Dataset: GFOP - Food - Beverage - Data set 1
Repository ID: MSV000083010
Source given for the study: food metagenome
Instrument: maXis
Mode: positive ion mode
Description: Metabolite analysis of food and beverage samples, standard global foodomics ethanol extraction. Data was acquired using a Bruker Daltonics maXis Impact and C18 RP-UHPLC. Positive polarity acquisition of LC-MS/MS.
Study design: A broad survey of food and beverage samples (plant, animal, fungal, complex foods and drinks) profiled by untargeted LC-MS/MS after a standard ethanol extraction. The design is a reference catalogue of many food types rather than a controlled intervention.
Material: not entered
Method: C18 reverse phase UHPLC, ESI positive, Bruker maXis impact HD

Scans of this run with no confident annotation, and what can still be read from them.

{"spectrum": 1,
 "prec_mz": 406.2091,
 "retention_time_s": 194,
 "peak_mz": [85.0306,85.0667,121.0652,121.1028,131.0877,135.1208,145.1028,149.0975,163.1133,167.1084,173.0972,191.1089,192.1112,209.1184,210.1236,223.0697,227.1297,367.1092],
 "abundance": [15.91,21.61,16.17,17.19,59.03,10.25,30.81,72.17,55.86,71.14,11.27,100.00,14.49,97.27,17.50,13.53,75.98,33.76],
 "annotation": ["C4H5O2+","C5H9O+","C8H9O+","C9H13+","C10H11+","","C11H13+","C10H13O+","C11H15O+","C10H15O2+","C12H13O+","C12H15O2+","","C12H17O3+","","","C12H19O4+",""]}
Result: Likely 12:4+3O fatty acyl hexoside, O=C(O)CC1CCC(=O)C1CC=CCCOC1OC(CO)C(O)C(O)C1O or a close isomer (C18H28O9, [M+NH4]+). Class: Fatty Acyls.
Possible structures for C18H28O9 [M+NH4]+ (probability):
12:4+3O fatty acyl hexoside, O=C(O)CC1CCC(=O)C1CC=CCCOC1OC(CO)C(O)C(O)C1O (0.33)
beta-Glucopyranosyl-11-hydroxyjasmonic acid, CC(C=CCC1C(=O)CCC1CC(=O)O)OC1OC(CO)C(O)C(O)C1O (0.09)
O=C(O)CC1CCC(=O)C1CC=CCCOC1C(CO)OC(O)C(O)C1O (0.06)
CC(C=CCC1C(=O)CCC1CC(=O)O)OC1(O)C(CO)OCC(O)C1O (0.03)
other (0.49)

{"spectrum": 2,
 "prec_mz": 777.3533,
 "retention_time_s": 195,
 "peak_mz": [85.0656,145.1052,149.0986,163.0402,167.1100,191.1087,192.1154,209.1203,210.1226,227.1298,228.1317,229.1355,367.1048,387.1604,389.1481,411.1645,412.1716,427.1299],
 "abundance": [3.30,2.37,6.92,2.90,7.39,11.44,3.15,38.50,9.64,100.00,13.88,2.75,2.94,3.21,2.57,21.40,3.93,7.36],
 "annotation": ["","","C10H13O+","","C10H15O2+","C12H15O2+","","C12H17O3+","","C12H19O4+","","","","","","","",""]}
Result: Tentative composition C36H57O18+.
Possible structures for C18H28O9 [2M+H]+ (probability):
12:4+3O fatty acyl hexoside, O=C(O)CC1CCC(=O)C1CC=CCCOC1OC(CO)C(O)C(O)C1O (0.30)
CC=CC(CC1C(=O)CCC1CC(=O)O)OC1OC(CO)C(O)C(O)C1O (0.08)
other (0.62)

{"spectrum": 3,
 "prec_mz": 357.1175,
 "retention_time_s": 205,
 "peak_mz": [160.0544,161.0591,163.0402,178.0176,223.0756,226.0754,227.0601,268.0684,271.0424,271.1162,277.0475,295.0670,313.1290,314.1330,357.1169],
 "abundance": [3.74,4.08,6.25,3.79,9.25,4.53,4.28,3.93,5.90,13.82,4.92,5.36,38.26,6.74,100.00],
 "annotation": ["","C8H10NaO2+","C9H7O3+","","","","","","C9H12NaO8+ loss of C5H10O","C11H20NaO6+ loss of C3H2O3","","","C13H22NaO7+ loss of CO2","","C14H22NaO9+ (precursor)"]}
Result: Likely formula C14H22O9 ([M+Na]+, ion C14H22NaO9+). A better scan would help confirm this.

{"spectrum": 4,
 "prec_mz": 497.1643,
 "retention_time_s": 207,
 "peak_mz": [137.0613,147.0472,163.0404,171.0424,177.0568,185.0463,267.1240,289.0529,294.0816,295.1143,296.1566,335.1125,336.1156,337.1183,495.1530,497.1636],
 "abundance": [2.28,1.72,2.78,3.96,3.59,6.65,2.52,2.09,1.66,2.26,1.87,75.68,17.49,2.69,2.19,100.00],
 "annotation": ["","","","C9H8NaO2+","C10H9O3+","C8H9O5+","","","","","","C15H20NaO7+","","","","C21H30NaO12+ (precursor)"]}
Result: Likely formula C21H30O12 ([M+Na]+, ion C21H30NaO12+). A better scan would help confirm this.

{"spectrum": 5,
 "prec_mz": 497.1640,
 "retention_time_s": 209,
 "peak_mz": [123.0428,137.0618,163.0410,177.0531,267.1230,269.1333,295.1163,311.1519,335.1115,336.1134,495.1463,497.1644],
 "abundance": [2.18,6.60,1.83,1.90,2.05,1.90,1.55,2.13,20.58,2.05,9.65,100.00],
 "annotation": ["","","C9H7O3+","C8H10NaO3+","","","C13H20NaO6+","","C15H20NaO7+","","","C21H30NaO12+ (precursor)"]}
Result: Likely formula C21H30O12 ([M+Na]+, ion C21H30NaO12+).

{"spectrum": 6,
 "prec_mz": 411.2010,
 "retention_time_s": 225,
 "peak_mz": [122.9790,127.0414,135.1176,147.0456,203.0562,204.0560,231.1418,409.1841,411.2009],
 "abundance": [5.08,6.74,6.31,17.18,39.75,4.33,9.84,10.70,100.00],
 "annotation": ["","C6H7O3+","","C9H7O2+","","","","","C19H32NaO8+ (precursor)"]}
Result: Likely formula C19H32O8 ([M+Na]+, ion C19H32NaO8+).

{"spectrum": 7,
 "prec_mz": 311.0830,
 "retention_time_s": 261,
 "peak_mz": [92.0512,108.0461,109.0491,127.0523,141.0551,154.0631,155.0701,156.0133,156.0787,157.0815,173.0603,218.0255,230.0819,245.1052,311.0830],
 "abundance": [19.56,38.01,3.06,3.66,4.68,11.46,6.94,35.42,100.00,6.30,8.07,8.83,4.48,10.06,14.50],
 "annotation": ["C6H6N+ from *c1ccc(N)cc1","C6H6NO+","","","C7H9O3+","C6H8N3O2+ from *Nc1cc(OC)nc(OC)n1","","C6H6NO2S+ from *S(=O)(=O)c1ccc(N)cc1","C6H10N3O2+ from *Nc1cc(OC)nc(OC)n1","","","C6H8N3O4S+ from *S(=O)(=O)Nc1cc(OC)nc(OC)n1","","C12H13N4O2+ loss of H2O2S","C12H15N4O4S+ (precursor)"]}
Result: [M+H]+ of C12H14N4O4S, probably Sulfadimethoxine, COc1cc(NS(=O)(=O)c2ccc(N)cc2)nc(OC)n1. Class: Benzene and substituted derivatives. A better scan would help confirm this.
Possible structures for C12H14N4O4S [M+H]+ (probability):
Sulfadimethoxine, COc1cc(NS(=O)(=O)c2ccc(N)cc2)nc(OC)n1 (0.70)
sulphamoprine, COc1cc(OC)nc(NS(=O)(=O)c2ccc(N)cc2)n1 (0.08)
Sulfadoxine, COc1ncnc(NS(=O)(=O)c2ccc(N)cc2)c1OC (0.04)
other (0.18)

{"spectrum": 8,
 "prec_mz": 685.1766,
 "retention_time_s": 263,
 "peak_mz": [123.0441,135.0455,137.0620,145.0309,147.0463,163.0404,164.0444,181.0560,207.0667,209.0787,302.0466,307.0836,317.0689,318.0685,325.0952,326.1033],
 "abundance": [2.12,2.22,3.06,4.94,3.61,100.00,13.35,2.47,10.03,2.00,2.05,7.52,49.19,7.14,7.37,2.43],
 "annotation": ["","","","C9H5O2+","","C9H7O3+","","","C11H11O4+","","","C15H15O7+","C16H13O7+","","C15H17O8+",""]}
Result: Tentative composition C33H33O16+. Class: Flavonoids. A better scan would help confirm this.

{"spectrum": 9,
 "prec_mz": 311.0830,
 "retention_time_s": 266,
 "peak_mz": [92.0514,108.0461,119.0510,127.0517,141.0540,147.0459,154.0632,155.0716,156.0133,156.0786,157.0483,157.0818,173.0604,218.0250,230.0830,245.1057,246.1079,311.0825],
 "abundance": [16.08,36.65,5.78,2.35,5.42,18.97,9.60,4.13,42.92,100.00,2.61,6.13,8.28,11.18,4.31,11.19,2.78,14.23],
 "annotation": ["C6H6N+ from *c1ccc(N)cc1","C6H6NO+","C8H7O+","","","C9H7O2+","C6H8N3O2+ from *Nc1cc(OC)nc(OC)n1","C8H11O3+","C6H6NO2S+ from *S(=O)(=O)c1ccc(N)cc1","C6H10N3O2+ from *Nc1cc(OC)nc(OC)n1","","","","C6H8N3O4S+ from *S(=O)(=O)Nc1cc(OC)nc(OC)n1","","C12H13N4O2+ loss of H2O2S","","C12H15N4O4S+ (precursor)"]}
Result: [M+H]+ of C12H14N4O4S, probably Sulfadimethoxine, COc1cc(NS(=O)(=O)c2ccc(N)cc2)nc(OC)n1. Class: Benzene and substituted derivatives. A better scan would help confirm this.
Possible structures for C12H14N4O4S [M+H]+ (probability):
Sulfadimethoxine, COc1cc(NS(=O)(=O)c2ccc(N)cc2)nc(OC)n1 (0.74)
sulphamoprine, COc1cc(OC)nc(NS(=O)(=O)c2ccc(N)cc2)n1 (0.08)
Sulfadoxine, COc1ncnc(NS(=O)(=O)c2ccc(N)cc2)c1OC (0.05)
other (0.13)

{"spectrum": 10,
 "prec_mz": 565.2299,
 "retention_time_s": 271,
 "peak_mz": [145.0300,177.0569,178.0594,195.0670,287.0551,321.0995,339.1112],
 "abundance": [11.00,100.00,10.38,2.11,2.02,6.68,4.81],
 "annotation": ["C9H5O2+","C10H9O3+","","","","C16H17O7+","C16H19O8+"]}
Result: Likely formula C28H36O12 ([M+H]+, ion C28H37O12+).
Possible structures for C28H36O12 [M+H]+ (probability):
COc1cc(C=CC(=O)OCC2OC(OCCC=CCC3C(=O)CCC3CC(=O)O)C(O)C(O)C2O)ccc1O (0.48)
other (0.52)

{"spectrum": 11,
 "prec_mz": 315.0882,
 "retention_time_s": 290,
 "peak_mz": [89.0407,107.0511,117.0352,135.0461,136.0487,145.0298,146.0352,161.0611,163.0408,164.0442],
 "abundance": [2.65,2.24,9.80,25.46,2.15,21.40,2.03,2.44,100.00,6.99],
 "annotation": ["","","C8H5O+","C8H7O2+","","C9H5O2+","","","C9H7O3+",""]}
Result: Likely formula C17H14O6 ([M+H]+, ion C17H15O6+).
Possible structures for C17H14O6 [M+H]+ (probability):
3,4-Dihydroxycinnamoyl-(Z)-2-(3,4-dihydroxyphenyl)ethenol, O=C(C=Cc1ccc(O)c(O)c1)OC=Cc1ccc(O)c(O)c1 (0.27)
O=C(C=Cc1ccc(O)c(O)c1)Cc1ccc(O)cc1C(=O)O (0.06)
O=C(C=Cc1ccc(O)c(O)c1)OC=Cc1cc(O)cc(O)c1 (0.04)
other (0.63)

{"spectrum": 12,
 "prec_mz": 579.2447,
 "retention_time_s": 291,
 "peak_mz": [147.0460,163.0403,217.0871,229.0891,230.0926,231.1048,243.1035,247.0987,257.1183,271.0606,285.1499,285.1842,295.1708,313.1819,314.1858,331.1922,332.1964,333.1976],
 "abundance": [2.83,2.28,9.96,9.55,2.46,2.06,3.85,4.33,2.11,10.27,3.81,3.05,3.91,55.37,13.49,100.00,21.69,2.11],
 "annotation": ["","","C13H13O3+","C14H13O3+","","","","C14H15O4+","","C15H11O5+","","","","C20H25O3+","","C20H27O4+","",""]}
Result: Tentative composition C29H39O12+.

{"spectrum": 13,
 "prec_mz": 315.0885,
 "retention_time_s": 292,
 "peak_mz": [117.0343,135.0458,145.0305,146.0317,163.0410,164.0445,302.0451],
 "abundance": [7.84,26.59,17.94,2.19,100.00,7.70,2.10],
 "annotation": ["C8H5O+","C8H7O2+","C9H5O2+","","C9H7O3+","",""]}
Result: Likely formula C17H14O6 ([M+H]+, ion C17H15O6+).
Possible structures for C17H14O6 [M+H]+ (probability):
3,4-Dihydroxycinnamoyl-(Z)-2-(3,4-dihydroxyphenyl)ethenol, O=C(C=Cc1ccc(O)c(O)c1)OC=Cc1ccc(O)c(O)c1 (0.27)
O=C(C=Cc1ccc(O)c(O)c1)Cc1ccc(O)cc1C(=O)O (0.06)
O=C(C=Cc1ccc(O)c(O)c1)OC=Cc1cc(O)cc(O)c1 (0.04)
other (0.63)

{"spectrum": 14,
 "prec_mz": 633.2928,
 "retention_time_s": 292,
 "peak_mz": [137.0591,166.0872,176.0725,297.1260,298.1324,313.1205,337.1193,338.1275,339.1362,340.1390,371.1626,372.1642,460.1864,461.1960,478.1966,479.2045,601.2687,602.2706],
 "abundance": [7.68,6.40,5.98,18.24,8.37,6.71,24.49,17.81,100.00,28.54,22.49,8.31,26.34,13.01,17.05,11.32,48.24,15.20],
 "annotation": ["","C9H12NO2+","C10H10NO2+","C17H17N2O3+","C14H20NO6+","","","C16H20NO7+","","","","","C26H26N3O5+","","C26H28N3O6+","","C33H37N4O7+ loss of CH4O",""]}
Result: Tentatively C=CC1=C(C)C(Cc2[nH]c(C3c4[nH]c(CC5NC(=O)C(C)=C5CCO)c(C)c4C(=O)C3C(=O)OC)c(CCC(=O)O)c2C)NC1=O (C34H40N4O8, [M+H]+). Class: Tetrapyrroles and derivatives.
Possible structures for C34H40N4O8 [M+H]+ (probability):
C=CC1=C(C)C(Cc2[nH]c(C3c4[nH]c(CC5NC(=O)C(C)=C5CCO)c(C)c4C(=O)C3C(=O)OC)c(CCC(=O)O)c2C)NC1=O (0.63)
other (0.37)

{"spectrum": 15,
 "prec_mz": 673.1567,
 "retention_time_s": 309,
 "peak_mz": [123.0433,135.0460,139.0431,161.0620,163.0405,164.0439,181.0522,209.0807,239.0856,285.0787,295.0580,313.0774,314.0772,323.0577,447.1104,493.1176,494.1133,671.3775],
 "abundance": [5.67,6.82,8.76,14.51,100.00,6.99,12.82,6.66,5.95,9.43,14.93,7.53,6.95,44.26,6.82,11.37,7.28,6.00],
 "annotation": ["","C8H7O2+","","C10H9O2+","C9H7O3+","","C9H9O4+","","C19H11+","C16H13O5+","","","","C18H11O6+","","","",""]}
Result: Likely formula C35H28O14 ([M+H]+, ion C35H29O14+). A better scan would help confirm this.

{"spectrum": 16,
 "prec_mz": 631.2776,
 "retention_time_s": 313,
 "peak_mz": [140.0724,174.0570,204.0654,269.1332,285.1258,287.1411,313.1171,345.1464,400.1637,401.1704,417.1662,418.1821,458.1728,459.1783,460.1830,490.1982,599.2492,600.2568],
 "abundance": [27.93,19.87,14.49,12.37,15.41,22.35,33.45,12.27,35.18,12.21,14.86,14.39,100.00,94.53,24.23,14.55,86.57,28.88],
 "annotation": ["C7H10NO2+","C10H8NO2+","","","C16H17N2O3+","","C12H17N4O6+","","","","C21H25N2O7+","","C26H24N3O5+","C23H27N2O8+","","C27H28N3O6+","",""]}
Result: Tentatively C=CC1=C(C)C(=Cc2[nH]c(C3c4[nH]c(CC5NC(=O)C(C)=C5CCO)c(C)c4C(=O)C3C(=O)OC)c(CCC(=O)O)c2C)NC1=O (C34H38N4O8, [M+H]+). Class: Tetrapyrroles and derivatives.
Possible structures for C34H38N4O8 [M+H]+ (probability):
C=CC1=C(C)C(=Cc2[nH]c(C3c4[nH]c(CC5NC(=O)C(C)=C5CCO)c(C)c4C(=O)C3C(=O)OC)c(CCC(=O)O)c2C)NC1=O (0.66)
C=CC1=C(C)C(c2[nH]c(C3c4[nH]c(Cc5[nH]c(C=O)c(C)c5CCO)c(C)c4C(=O)C3C(=O)OC)c(CCC(=O)O)c2C)NC1=O (0.04)
other (0.30)

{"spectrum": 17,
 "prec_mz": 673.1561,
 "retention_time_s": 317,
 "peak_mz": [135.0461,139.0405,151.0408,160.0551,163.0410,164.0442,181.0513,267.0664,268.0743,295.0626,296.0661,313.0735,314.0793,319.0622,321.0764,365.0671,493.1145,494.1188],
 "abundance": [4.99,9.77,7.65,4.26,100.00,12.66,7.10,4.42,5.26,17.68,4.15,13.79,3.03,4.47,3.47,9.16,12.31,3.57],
 "annotation": ["C8H7O2+","C7H7O3+","C8H7O3+","","C9H7O3+","","C9H9O4+","C16H11O4+","","C17H11O5+","","C17H13O6+","","C19H11O5+","","","",""]}
Result: Tentative composition C35H29O14+. A better scan would help confirm this.

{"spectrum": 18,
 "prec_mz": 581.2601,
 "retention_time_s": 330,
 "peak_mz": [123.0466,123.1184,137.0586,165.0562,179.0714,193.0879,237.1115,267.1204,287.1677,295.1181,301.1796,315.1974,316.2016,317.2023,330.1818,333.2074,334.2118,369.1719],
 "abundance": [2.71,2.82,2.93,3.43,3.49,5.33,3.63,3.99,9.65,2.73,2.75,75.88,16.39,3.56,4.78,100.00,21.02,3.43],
 "annotation": ["","","","","","C11H13O3+","","","C18H23O3+","","","C20H27O3+","","","","C20H29O4+","",""]}
Result: Tentative composition C29H41O12+. A better scan would help confirm this.

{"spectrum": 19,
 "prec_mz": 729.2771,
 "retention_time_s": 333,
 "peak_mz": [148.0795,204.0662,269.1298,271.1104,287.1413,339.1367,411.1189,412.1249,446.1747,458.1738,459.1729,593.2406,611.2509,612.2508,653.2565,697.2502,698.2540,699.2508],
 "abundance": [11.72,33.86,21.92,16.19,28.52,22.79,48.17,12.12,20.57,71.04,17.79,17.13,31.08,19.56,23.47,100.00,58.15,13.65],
 "annotation": ["","C11H10NO3+","","C15H15N2O3+","C16H19N2O3+","","","","","","","","","C32H38NO11+","","","",""]}
Result: Composition C38H41N4O11+; not identified further. Class: Tetrapyrroles and derivatives. A better scan would help confirm this.

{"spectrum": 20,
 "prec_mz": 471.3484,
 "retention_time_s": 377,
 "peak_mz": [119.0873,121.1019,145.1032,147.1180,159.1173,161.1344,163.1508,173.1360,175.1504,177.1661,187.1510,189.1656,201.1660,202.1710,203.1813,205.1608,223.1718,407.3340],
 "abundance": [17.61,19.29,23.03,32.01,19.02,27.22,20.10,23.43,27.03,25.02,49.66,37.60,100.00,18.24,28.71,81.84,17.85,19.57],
 "annotation": ["C9H11+","C9H13+","C11H13+","C11H15+","C12H15+","C12H17+","C12H19+","C13H17+","C13H19+","C13H21+","C14H19+","C14H21+","C15H21+","","C15H23+","C14H21O+","C14H23O2+","C29H43O+ loss of CH2O2 + H2O"]}
Result: Composition C30H47O4+; not identified further. Class: Prenol lipids.
Possible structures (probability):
euscaphic acid, CC1CCC2(C(=O)O)CCC3(C)C(=CCC4C5(C)CC(O)C(O)C(C)(C)C5CCC43C)C2C1(C)O as [M+H-H2O]+ (0.30)
Goreishic acid I, CC1=C2C3=CCC4C5(C)CC(O)C(O)C(C)(C)C5CCC4(C)C3(C)CCC2(C(=O)O)CCC1C as [M+H]+ (0.04)
3-Oxopomolic acid, CC1CCC2(C(=O)O)CCC3(C)C(=CCC4C5(C)CCC(=O)C(C)(C)C5CCC43C)C2C1(C)O as [M+H]+ (0.03)
other (0.63)

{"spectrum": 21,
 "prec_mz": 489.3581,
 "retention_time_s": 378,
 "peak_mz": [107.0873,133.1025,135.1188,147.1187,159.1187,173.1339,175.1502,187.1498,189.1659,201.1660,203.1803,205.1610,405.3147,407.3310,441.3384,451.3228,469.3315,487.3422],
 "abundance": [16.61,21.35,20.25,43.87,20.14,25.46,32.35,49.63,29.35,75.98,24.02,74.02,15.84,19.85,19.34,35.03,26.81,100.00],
 "annotation": ["C8H11+","C10H13+","C10H15+","C11H15+","C12H15+","C13H17+","C13H19+","C14H19+","C14H21+","C15H21+","C15H23+","C14H21O+","C29H41O+ loss of CH8O4","C29H43O+ loss of CH6O4","C29H45O3+ loss of CH4O2","","",""]}
Result: Composition C30H49O5+; not identified further. Class: Prenol lipids.
Possible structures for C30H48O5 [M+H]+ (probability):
euscaphic acid, CC1CCC2(C(=O)O)CCC3(C)C(=CCC4C5(C)CC(O)C(O)C(C)(C)C5CCC43C)C2C1(C)O (0.28)
other (0.72)

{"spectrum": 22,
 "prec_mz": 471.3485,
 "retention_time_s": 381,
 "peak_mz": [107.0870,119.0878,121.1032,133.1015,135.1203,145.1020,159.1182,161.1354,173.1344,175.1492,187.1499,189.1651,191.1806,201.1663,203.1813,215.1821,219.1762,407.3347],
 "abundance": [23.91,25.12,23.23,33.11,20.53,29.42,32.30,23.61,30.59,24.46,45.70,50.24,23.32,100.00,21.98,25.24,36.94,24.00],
 "annotation": ["C8H11+","C9H11+","C9H13+","C10H13+","","C11H13+","C12H15+","C12H17+","C13H17+","C13H19+","C14H19+","C14H21+","C14H23+","C15H21+","C15H23+","C16H23+","C15H23O+","C29H43O+ loss of CH2O2 + H2O"]}
Result: Likely formula C30H46O4 ([M+H]+, ion C30H47O4+). Class: Prenol lipids.
Possible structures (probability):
CC1(C)CCC2(C(=O)O)CCC3(C)C(=CCC4C5(C)CCC(=O)C(C)(CO)C5CCC43C)C2C1 as [M+H]+ (0.06)
C=C(C)C1CCC2(C(=O)O)CCC3(C)C(CCC4C5(C)CCC(=O)C(C)(C)C5C(O)CC43C)C12 as [M+H]+ (0.06)
Asiatic Acid, CC1CCC2(C(=O)O)CCC3(C)C(=CCC4C5(C)CC(O)C(O)C(C)(CO)C5CCC43C)C2C1C as [M+H-H2O]+ (0.03)
other (0.85)

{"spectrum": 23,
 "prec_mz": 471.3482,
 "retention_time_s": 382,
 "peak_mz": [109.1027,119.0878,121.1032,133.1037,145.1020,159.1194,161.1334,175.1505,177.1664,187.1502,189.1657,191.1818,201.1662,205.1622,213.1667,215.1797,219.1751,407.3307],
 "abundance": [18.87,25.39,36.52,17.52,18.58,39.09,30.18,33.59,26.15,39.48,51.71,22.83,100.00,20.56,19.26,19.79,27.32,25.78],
 "annotation": ["C8H13+","C9H11+","C9H13+","C10H13+","C11H13+","C12H15+","C12H17+","C13H19+","C13H21+","C14H19+","C14H21+","C14H23+","C15H21+","C14H21O+","C16H21+","C16H23+","C15H23O+","C29H43O+ loss of CH2O2 + H2O"]}
Result: Likely formula C30H46O4 ([M+H]+, ion C30H47O4+). Class: Prenol lipids.
Possible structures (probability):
CC1(C)CCC2(C(=O)O)CCC3(C)C(=CCC4C5(C)CCC(=O)C(C)(CO)C5CCC43C)C2C1 as [M+H]+ (0.06)
C=C(C)C1CCC2(C(=O)O)CCC3(C)C(CCC4C5(C)CCC(=O)C(C)(C)C5C(O)CC43C)C12 as [M+H]+ (0.06)
Asiatic Acid, CC1CCC2(C(=O)O)CCC3(C)C(=CCC4C5(C)CC(O)C(O)C(C)(CO)C5CCC43C)C2C1C as [M+H-H2O]+ (0.03)
other (0.85)

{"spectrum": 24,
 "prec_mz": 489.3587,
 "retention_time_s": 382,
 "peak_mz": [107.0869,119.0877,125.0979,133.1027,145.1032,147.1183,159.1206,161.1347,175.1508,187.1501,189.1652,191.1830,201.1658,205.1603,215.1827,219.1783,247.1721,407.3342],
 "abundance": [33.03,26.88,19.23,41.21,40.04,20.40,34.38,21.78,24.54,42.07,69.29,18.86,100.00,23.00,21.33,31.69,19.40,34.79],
 "annotation": ["C8H11+","C9H11+","C8H13O+","C10H13+","C11H13+","C11H15+","","C12H17+","C13H19+","C14H19+","C14H21+","C14H23+","C15H21+","C14H21O+","C16H23+","C15H23O+","C16H23O2+","C29H43O+ loss of CH6O4"]}
Result: Likely euscaphic acid, CC1CCC2(C(=O)O)CCC3(C)C(=CCC4C5(C)CC(O)C(O)C(C)(C)C5CCC43C)C2C1(C)O or a close isomer (C30H48O5, [M+H]+). Class: Prenol lipids.
Possible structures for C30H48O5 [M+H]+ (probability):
euscaphic acid, CC1CCC2(C(=O)O)CCC3(C)C(=CCC4C5(C)CC(O)C(O)C(C)(C)C5CCC43C)C2C1(C)O (0.31)
arjunic acid, CC1(C)CCC2(C(=O)O)CCC3(C)C(=CCC4C5(C)CC(O)C(O)C(C)(C)C5CCC43C)C2C1O (0.07)
CC(C(=O)O)C1(O)CCC2C3=CCC4C5(C)CC(O)C(O)C(C)(C)C5CCC4(C)C3(C)CCC21C (0.04)
CC1(C)CCC2(C(=O)O)CCC3(C)C(=CCC4C5(C)CC(O)C(O)C(C)(C)C5CCC43C)C2(O)C1 (0.04)
other (0.54)

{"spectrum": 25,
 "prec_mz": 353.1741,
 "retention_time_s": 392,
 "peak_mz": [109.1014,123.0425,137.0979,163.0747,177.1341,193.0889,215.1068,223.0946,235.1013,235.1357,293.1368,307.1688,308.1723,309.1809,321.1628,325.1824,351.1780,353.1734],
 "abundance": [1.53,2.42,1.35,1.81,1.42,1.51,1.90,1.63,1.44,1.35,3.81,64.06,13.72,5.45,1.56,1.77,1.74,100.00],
 "annotation": ["","","","","","","","","","","","C19H24NaO2+ loss of CH2O2","","","","","","C20H26NaO4+ (precursor)"]}
Result: Likely formula C20H26O4 ([M+Na]+, ion C20H26NaO4+).
